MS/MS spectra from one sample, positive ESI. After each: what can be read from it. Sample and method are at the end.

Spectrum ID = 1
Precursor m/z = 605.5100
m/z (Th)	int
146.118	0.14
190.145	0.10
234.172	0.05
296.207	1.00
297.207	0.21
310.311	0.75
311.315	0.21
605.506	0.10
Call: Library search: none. Formula candidates: C33H69N2O7+ (score 0.33, explains 100%). It comes off at 7.6 min.

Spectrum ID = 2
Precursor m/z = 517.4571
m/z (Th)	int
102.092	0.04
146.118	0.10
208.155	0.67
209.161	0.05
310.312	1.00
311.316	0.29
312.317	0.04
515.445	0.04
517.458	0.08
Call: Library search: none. Formula candidates: C29H61N2O5+ (score 0.19, explains 88%). It comes off at 7.6 min.

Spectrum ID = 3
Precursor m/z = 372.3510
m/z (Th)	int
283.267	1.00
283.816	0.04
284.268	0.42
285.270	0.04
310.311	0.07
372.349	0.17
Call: The ion is C22H46NO3+. Much of the strong signal is not assigned to this ion. It comes off at 7.8 min.

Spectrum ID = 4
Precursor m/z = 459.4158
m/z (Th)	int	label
310.310	0.12	C20H40NO+
311.312	0.04
354.338	1.00	C22H44NO2+
355.341	0.27
356.343	0.04
442.386	0.02
459.415	0.04	precursor
Call: Likely formula C26H54N2O4 ([M+H]+, ion C26H55N2O4+). (p = 0.83). It comes off at 7.7 min.
Chance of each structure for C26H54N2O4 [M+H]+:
  22% CCCCCCCCCCCCCCCCCC(=O)N(CCO)CCN(CCO)CCO (in silico)
  78% none of these

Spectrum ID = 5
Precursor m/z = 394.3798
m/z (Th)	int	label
309.327	1.00	C20H41N2+
310.329	0.20
311.334	0.03
394.380	0.51	precursor
Call: Tentative composition C24H48N3O+. (p = 0.73). It comes off at 7.7 min.
Chance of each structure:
  14% N-[2-(2-heptadecyl-4,5-dihydroimidazol-1-yl)ethyl]acetamide, CCCCCCCCCCCCCCCCCC1=NCCN1CCNC(C)=O as [M+H]+
  6% CCCCCCCCCCCCCCCC1=NCC[N+]1(CC)CCNC(C)=O as [M]+ (in silico)
  3% CCCCCCCCCCCCCCCC1=NCC[N+]1(CC)C(C)NC(C)=O as [M]+ (in silico)
  77% none of these

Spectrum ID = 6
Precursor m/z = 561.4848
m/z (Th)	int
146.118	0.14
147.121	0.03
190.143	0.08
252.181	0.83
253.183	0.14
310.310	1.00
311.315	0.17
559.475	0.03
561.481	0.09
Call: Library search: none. Formula candidates: C31H65N2O6+ (score 0.75, explains 91%). Under C31H65N2O6+: fragment formulas: 310.310 C20H40NO+, 252.181 C11H26NO5+, 190.143 C9H20NO3+, 146.118 C7H16NO2+. It comes off at 7.6 min.

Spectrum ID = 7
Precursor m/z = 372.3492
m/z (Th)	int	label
283.265	1.00	C18H35O2+
284.267	0.15
285.269	0.02
310.312	0.22	C20H40NO+
311.315	0.06
354.338	0.03
372.349	0.06	precursor
Call: Likely formula C22H45NO3 ([M+H]+, ion C22H46NO3+). (p = 0.82). It comes off at 7.7 min.
Chance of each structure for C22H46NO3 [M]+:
  11% 2-hexadecanoyloxyethyl-(2-hydroxyethyl)-dimethylazanium, CCCCCCCCCCCCCCCC(=O)OCC[N+](C)(C)CCO
  89% none of these

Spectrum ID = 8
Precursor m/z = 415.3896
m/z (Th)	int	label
132.105	0.06
283.260	0.04	C18H35O2+
310.310	1.00	C20H40NO+
311.314	0.32
312.319	0.07
354.338	0.63	C22H44NO2+
355.338	0.16
398.363	0.16	C24H48NO3+
399.366	0.08
415.388	0.16	precursor
Call: Tentative composition C24H51N2O3+. (p = 0.61). It comes off at 7.7 min.
Chance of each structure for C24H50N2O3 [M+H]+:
  7% N-[2-[bis(2-hydroxyethyl)amino]ethyl]octadecanamide, CCCCCCCCCCCCCCCCCC(=O)NCCN(CCO)CCO
  5% CCCCCCCCCCCCCCCCCC(=O)N(CCO)CCNCCO (in silico)
  3% N-[2-[2-(2-aminoethoxy)ethoxy]ethyl]octadecanamide, CCCCCCCCCCCCCCCCCC(=O)NCCOCCOCCN
  85% none of these

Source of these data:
Study organism: Homo sapiens
Acquired on: maXis
Sample: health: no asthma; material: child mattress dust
Study: Mattress Dust
Tags: asthma
MassIVE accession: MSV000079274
